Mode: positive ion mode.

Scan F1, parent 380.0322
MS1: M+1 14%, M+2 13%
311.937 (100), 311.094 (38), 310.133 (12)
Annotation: Reads as inorganic or metal-containing ion. A better scan would help confirm this. Eluted at 25.5 min. Energy setting: 35.

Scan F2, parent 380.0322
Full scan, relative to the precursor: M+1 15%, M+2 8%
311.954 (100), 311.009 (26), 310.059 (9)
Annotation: Reads as inorganic or metal-containing ion. A better scan would help confirm this. Eluted at 25.7 min. Energy setting: 35.

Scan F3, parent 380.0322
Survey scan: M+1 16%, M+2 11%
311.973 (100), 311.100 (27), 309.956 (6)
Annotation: Reads as inorganic or metal-containing ion. A better scan would help confirm this. Eluted at 25.7 min. Energy setting: 35.

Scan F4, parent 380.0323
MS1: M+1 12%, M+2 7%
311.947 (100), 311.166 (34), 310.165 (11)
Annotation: Reads as inorganic or metal-containing ion. A better scan would help confirm this. Eluted at 26.2 min. Energy setting: 35.

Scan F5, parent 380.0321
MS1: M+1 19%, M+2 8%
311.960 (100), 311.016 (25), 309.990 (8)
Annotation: Reads as inorganic or metal-containing ion. A better scan would help confirm this. Eluted at 26.2 min. Energy setting: 35.

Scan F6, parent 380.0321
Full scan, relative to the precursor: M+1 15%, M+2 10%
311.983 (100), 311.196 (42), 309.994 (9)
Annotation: Reads as inorganic or metal-containing ion. A better scan would help confirm this. Eluted at 26.2 min. Energy setting: 35.

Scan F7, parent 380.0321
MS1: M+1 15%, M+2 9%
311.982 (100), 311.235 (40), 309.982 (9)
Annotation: Reads as inorganic or metal-containing ion. A better scan would help confirm this. Eluted at 26.2 min. Energy setting: 35.

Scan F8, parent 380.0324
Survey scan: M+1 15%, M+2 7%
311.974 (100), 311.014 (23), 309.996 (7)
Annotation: Reads as inorganic or metal-containing ion. A better scan would help confirm this. Eluted at 26.3 min. Energy setting: 35.

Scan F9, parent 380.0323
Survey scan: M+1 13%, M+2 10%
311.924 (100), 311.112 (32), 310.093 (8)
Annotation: Reads as inorganic or metal-containing ion. A better scan would help confirm this. Eluted at 26.3 min. Energy setting: 35.

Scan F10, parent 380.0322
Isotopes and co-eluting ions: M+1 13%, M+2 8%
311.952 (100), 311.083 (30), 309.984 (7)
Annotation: Reads as inorganic or metal-containing ion. Eluted at 26.3 min. Energy setting: 35.

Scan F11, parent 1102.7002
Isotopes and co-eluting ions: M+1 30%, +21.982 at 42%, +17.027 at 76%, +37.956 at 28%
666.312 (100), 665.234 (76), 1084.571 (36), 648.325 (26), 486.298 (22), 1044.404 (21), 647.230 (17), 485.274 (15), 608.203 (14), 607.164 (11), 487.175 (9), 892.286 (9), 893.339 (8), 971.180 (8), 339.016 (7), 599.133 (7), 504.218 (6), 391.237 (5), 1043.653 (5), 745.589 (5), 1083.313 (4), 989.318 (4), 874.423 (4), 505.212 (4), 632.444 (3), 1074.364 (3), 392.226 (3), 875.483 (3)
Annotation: Tentatively Aureobasidin A, CCC(C)C1NC(=O)C2CCCN2C(=O)C(Cc2ccccc2)N(C)C(=O)C(Cc2ccccc2)NC(=O)C(C(C)C)N(C)C(=O)C(C(C)CC)OC(=O)C(C(C)(C)O)N(C)C(=O)C(CC(C)C)NC(=O)C(C(C)C)N(C)C1=O or a related isomer (C60H92N8O11, [M+H]+). The selected precursor is its M+1 isotope peak. Eluted at 26.3 min. Energy setting: 35.

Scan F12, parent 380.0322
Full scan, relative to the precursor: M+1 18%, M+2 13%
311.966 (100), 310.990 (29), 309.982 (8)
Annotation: Reads as inorganic or metal-containing ion. A better scan would help confirm this. Eluted at 26.3 min. Energy setting: 35.

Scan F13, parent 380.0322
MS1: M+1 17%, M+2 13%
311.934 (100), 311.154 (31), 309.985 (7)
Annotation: Reads as inorganic or metal-containing ion. A better scan would help confirm this. Eluted at 26.4 min. Energy setting: 35.

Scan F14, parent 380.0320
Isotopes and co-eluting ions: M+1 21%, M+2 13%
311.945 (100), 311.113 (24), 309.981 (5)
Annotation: Reads as inorganic or metal-containing ion. A better scan would help confirm this. Eluted at 26.4 min. Energy setting: 35.

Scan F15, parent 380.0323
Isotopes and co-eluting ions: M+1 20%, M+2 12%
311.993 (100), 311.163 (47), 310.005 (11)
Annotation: Reads as inorganic or metal-containing ion. A better scan would help confirm this. Eluted at 26.4 min. Energy setting: 35.

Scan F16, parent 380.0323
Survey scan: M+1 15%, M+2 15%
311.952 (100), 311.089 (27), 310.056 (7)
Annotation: Reads as inorganic or metal-containing ion. A better scan would help confirm this. Eluted at 26.5 min. Energy setting: 35.

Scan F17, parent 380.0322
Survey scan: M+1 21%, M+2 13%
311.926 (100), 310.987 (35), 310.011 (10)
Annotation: Reads as inorganic or metal-containing ion. Eluted at 26.5 min. Energy setting: 35.

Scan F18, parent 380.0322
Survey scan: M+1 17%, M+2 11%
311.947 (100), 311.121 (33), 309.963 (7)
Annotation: Reads as inorganic or metal-containing ion. Eluted at 26.5 min. Energy setting: 35.

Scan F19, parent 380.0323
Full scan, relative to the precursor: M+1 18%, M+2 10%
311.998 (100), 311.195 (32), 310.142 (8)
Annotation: Reads as inorganic or metal-containing ion. A better scan would help confirm this. Eluted at 26.6 min. Energy setting: 35.

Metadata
Species named by the depositors: Spinacia oleracea
Acquired on: LTQ-FT (Thermo Fisher Scientific)
Sample: treatment: no film; cultivar: Nihon; organism: Spinacia oleracea; tissue: leaf
